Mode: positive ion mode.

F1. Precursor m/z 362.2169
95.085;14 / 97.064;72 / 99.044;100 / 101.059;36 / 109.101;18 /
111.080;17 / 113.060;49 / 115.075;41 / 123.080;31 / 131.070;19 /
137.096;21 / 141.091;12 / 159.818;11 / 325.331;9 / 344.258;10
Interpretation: Likely formula C17H28O7 ([M+NH4]+, ion C17H32NO7+). Confidence 0.79. RT 378 s.
Assigned peaks: 95.085 C7H11+; 97.064 C6H9O+; 99.044 C5H7O2+; 101.059 C5H9O2+; 109.101 C8H13+; 111.080 C7H11O+; 113.060 C6H9O2+; 115.075 C6H11O2+; 123.080 C8H11O+; 131.070 C6H11O3+; 137.096 C9H13O+; 141.091 C8H13O2+

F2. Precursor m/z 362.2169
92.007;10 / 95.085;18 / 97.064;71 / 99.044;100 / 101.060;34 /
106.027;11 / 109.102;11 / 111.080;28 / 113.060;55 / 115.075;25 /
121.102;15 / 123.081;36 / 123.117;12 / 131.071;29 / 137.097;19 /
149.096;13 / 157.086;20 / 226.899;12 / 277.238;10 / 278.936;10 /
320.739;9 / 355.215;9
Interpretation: Likely formula C17H28O7 ([M+NH4]+, ion C17H32NO7+). Confidence 0.78. RT 387 s.
Assigned peaks: 95.085 C7H11+; 97.064 C6H9O+; 99.044 C5H7O2+; 101.060 C5H9O2+; 109.102 C8H13+; 111.080 C7H11O+; 113.060 C6H9O2+; 115.075 C6H11O2+; 121.102 C9H13+; 123.081 C8H11O+; 123.117 C9H15+; 131.071 C6H11O3+; 137.097 C9H13O+; 149.096 C10H13O+; 157.086 C8H13O3+

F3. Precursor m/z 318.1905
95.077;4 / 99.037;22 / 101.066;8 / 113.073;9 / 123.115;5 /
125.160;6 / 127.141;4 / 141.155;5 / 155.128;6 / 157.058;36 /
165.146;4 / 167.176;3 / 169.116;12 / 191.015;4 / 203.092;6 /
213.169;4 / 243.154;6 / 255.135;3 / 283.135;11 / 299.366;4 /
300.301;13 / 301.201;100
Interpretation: Ion formula C15H28NO6+; adduct and structure open. A better scan would help confirm this. Some main peaks are unassigned, so the spectrum may be mixed. RT 404 s.

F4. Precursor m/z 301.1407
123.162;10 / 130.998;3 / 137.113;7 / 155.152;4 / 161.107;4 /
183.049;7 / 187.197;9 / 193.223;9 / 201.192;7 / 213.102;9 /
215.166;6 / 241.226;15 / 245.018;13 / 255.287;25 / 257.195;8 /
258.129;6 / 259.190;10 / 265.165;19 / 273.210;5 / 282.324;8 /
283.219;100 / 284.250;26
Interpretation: Best ion formula, uncertain: C16H22NaO4+. A better scan would help confirm this. Some main peaks are unassigned, so the spectrum may be mixed. RT 389 s.

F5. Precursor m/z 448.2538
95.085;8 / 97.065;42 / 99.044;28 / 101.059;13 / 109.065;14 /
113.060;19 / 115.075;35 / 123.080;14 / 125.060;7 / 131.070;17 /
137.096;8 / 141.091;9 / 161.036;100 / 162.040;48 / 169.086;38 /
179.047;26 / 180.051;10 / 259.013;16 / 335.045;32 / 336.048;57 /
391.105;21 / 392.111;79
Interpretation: Small ions: 169.086 C9H13O3+, 141.091 C8H13O2+, 137.096 C9H13O+, 131.070 C6H11O3+, 125.060 C7H9O2+, 123.080 C8H11O+, 115.075 C6H11O2+, 113.060 C6H9O2+, 109.065 C7H9O+, 101.059 C5H9O2+, 99.044 C5H7O2+, 97.065 C6H9O+, 95.085 C7H11+. RT 383 s.

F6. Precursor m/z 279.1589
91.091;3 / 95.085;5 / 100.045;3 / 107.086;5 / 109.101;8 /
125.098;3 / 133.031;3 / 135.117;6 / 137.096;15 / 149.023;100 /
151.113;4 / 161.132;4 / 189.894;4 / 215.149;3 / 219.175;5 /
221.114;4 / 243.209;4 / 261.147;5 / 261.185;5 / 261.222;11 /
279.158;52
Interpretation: Likely formula C16H22O4 ([M+H]+, ion C16H23O4+). Likely class: Benzene and substituted derivatives. Confidence 0.93. RT 394 s.
Candidates for C16H22O4 [M+H]+, with the chance of each: Dibutyl phthalate, CCCCOC(=O)c1ccccc1C(=O)OCCCC 30%; Diisobutyl phthalate, CC(C)COC(=O)c1ccccc1C(=O)OCC(C)C 7%; MEHP, CCCCC(CC)COC(=O)c1ccccc1C(=O)O 5%; none of these 58%
Assigned peaks: 95.085 C7H11+ (loss of C9H12O4); 107.086 C8H11+ (loss of C8H12O4); 109.101 C8H13+ (loss of C8H10O4); 135.117 C10H15+ (loss of C6H8O4); 137.096 C9H13O+ (loss of C7H10O3); 149.023 C8H5O3+ (loss of C8H18O); 279.158 C16H23O4+ precursor

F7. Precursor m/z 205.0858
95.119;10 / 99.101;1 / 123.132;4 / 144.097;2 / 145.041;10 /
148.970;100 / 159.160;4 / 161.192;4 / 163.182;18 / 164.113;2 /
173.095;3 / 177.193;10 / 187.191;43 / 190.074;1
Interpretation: Best ion formula, uncertain: C12H13O3+. A better scan would help confirm this. Some main peaks are unassigned, so the spectrum may be mixed. RT 396 s.

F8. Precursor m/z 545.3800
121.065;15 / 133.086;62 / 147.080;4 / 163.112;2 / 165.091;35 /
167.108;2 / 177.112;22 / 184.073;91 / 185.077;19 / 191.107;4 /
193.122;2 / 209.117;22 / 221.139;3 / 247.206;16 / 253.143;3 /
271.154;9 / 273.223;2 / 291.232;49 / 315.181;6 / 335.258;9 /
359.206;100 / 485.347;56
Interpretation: Small ions: 133.086 C6H13O3+, 121.065 C8H9O+. RT 402 s.

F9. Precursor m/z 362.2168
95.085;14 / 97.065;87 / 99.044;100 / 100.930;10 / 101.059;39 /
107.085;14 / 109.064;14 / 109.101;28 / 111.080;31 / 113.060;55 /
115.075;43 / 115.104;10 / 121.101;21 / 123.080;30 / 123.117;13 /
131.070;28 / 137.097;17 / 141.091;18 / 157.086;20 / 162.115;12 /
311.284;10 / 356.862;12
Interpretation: Likely formula C17H28O7 ([M+NH4]+, ion C17H32NO7+). Confidence 0.79. RT 398 s.
Assigned peaks: 95.085 C7H11+; 97.065 C6H9O+; 99.044 C5H7O2+; 101.059 C5H9O2+; 107.085 C8H11+; 109.064 C7H9O+; 109.101 C8H13+; 111.080 C7H11O+; 113.060 C6H9O2+; 115.075 C6H11O2+; 121.101 C9H13+; 123.080 C8H11O+; 123.117 C9H15+; 131.070 C6H11O3+; 141.091 C8H13O2+; 157.086 C8H13O3+

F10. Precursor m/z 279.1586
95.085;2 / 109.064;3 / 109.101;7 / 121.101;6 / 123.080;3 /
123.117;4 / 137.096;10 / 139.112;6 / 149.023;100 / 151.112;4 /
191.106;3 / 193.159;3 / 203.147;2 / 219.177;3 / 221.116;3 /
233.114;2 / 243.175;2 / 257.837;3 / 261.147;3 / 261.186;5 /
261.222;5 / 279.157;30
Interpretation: Likely formula C16H22O4 ([M+H]+, ion C16H23O4+). Likely class: Benzene and substituted derivatives. Confidence 0.94. RT 405 s.
Candidates for C16H22O4 [M+H]+, with the chance of each: Dibutyl phthalate, CCCCOC(=O)c1ccccc1C(=O)OCCCC 30%; Diisobutyl phthalate, CC(C)COC(=O)c1ccccc1C(=O)OCC(C)C 7%; MEHP, CCCCC(CC)COC(=O)c1ccccc1C(=O)O 5%; none of these 58%
Assigned peaks: 109.101 C8H13+ (loss of C8H10O4); 121.101 C9H13+ (loss of C7H10O4); 123.117 C9H15+ (loss of C7H8O4); 137.096 C9H13O+ (loss of C7H10O3); 139.112 C9H15O+ (loss of C7H8O3); 149.023 C8H5O3+ (loss of C8H18O); 279.157 C16H23O4+ precursor

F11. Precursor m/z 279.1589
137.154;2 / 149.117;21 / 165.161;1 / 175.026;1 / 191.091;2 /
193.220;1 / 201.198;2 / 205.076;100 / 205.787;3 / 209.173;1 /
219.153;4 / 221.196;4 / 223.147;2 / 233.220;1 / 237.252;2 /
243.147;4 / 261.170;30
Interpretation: Ion formula C16H23O4+; adduct and structure open. A better scan would help confirm this. Some main peaks are unassigned, so the spectrum may be mixed. RT 395 s.

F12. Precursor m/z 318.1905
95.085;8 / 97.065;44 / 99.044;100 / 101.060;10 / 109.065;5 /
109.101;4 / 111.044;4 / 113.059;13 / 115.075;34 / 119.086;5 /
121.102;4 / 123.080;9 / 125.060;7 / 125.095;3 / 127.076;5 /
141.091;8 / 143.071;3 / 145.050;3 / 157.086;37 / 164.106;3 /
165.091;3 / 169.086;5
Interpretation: Likely formula C15H24O6 ([M+NH4]+, ion C15H28NO6+). Confidence 0.87. RT 403 s.
Candidates for C15H24O6 [M+NH4]+, with the chance of each: CC=COC1C(C2COC(C)(C)O2)OC2OC(C)(C)OC21 11%; none of these 89%
Assigned peaks: 95.085 C7H11+; 97.065 C6H9O+; 99.044 C5H7O2+; 101.060 C5H9O2+; 109.065 C7H9O+; 109.101 C8H13+; 111.044 C6H7O2+; 113.059 C6H9O2+; 115.075 C6H11O2+; 119.086 C9H11+ (loss of C6H17NO6); 123.080 C8H11O+ (loss of C7H17NO5); 125.060 C7H9O2+ (loss of C8H19NO4); 127.076 C7H11O2+ (loss of C8H17NO4); 141.091 C8H13O2+ (loss of C7H15NO4); 157.086 C8H13O3+ (loss of C7H15NO3); 169.086 C9H13O3+ (loss of C6H15NO3)

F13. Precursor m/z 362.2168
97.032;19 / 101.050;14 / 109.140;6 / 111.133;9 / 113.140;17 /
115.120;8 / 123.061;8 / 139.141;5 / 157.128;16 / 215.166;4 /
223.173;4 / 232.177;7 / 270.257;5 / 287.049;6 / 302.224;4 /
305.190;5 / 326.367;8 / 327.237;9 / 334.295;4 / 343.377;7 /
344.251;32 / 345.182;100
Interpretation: Ion formula C17H32NO7+; adduct and structure open. A better scan would help confirm this. Some main peaks are unassigned, so the spectrum may be mixed. RT 398 s.

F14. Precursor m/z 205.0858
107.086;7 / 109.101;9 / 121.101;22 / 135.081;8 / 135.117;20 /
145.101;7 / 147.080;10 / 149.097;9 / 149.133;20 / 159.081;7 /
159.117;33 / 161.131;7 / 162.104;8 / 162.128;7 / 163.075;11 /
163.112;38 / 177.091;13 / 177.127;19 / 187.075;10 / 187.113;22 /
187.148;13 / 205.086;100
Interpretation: Best ion formula, uncertain: C12H13O3+. A better scan would help confirm this. RT 396 s.

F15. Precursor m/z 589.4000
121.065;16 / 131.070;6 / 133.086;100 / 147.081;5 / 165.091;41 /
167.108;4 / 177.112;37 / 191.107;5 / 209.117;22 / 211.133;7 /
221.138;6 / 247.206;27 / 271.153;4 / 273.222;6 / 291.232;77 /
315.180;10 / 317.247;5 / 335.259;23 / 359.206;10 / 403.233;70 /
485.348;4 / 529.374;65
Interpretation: Small ions: 165.091 C10H13O2+, 133.086 C6H13O3+, 131.070 C6H11O3+, 121.065 C8H9O+. RT 399 s.

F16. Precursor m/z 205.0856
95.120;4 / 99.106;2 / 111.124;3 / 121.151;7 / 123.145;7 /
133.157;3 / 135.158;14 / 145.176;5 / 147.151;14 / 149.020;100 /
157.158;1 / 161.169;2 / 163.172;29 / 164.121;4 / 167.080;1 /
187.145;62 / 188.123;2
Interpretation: Ion formula C12H13O3+; adduct and structure open. A better scan would help confirm this. Some main peaks are unassigned, so the spectrum may be mixed. RT 381 s.

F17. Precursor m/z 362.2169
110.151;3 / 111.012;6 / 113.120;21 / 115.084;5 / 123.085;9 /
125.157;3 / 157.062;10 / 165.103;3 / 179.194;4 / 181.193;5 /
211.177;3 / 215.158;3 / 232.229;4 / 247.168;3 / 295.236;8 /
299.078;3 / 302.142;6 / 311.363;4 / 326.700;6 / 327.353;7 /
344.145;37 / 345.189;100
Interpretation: Ion formula C17H32NO7+; adduct and structure open. A better scan would help confirm this. RT 388 s.

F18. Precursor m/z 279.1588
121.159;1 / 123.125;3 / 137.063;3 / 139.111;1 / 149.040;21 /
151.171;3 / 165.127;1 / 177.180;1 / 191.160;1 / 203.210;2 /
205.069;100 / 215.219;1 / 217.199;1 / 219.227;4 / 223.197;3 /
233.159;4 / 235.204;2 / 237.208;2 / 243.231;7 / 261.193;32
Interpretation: Ion formula C16H23O4+; adduct and structure open. A better scan would help confirm this. Some main peaks are unassigned, so the spectrum may be mixed. RT 376 s.

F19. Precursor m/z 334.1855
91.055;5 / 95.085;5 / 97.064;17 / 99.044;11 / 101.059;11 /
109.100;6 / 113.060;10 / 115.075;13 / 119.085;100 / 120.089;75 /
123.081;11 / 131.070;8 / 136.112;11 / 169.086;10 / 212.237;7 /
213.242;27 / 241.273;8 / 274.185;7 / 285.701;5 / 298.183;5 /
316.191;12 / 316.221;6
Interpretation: Best ion formula, uncertain: C15H28NO7+. The call may need more than this one scan. Confidence 0.76. RT 402 s.
Assigned peaks: 91.055 C7H7+; 95.085 C7H11+; 97.064 C6H9O+; 99.044 C5H7O2+; 101.059 C5H9O2+; 109.100 C8H13+; 113.060 C6H9O2+; 115.075 C6H11O2+; 119.085 C9H11+; 123.081 C8H11O+; 131.070 C6H11O3+; 169.086 C9H13O3+ (loss of C6H15NO4)

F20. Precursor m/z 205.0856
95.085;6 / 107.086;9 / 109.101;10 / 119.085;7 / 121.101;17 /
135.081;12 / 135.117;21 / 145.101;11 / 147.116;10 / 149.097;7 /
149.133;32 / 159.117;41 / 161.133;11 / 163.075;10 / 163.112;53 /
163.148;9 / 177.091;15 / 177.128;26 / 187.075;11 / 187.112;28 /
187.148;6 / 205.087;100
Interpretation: Best ion formula, uncertain: C12H13O3+. A better scan would help confirm this. RT 406 s.

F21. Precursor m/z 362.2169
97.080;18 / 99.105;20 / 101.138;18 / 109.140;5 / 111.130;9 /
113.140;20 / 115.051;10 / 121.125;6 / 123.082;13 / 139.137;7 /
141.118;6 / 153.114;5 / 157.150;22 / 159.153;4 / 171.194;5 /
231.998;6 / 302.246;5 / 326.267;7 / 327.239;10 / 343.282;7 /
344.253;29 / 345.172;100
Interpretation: Ion formula C17H32NO7+; adduct and structure open. A better scan would help confirm this. Some main peaks are unassigned, so the spectrum may be mixed. RT 378 s.

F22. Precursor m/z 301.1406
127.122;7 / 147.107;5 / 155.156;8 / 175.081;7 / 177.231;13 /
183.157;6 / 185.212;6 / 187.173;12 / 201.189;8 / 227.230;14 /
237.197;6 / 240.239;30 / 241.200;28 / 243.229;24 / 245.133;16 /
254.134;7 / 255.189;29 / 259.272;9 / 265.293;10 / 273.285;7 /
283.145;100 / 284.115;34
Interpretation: Best ion formula, uncertain: C16H22NaO4+. A better scan would help confirm this. Some main peaks are unassigned, so the spectrum may be mixed. RT 399 s.

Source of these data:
Sample origin: Homo sapiens
Mass spectrometer: LTQ Orbitrap Velos
Extract: chloroform/methanol lipid phase (MPLEx)
Material: hepatocarcinoma cell line cells
Time: 0 h
Method: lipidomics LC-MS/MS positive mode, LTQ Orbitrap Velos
Treatment: mock infection (no virus)
Project: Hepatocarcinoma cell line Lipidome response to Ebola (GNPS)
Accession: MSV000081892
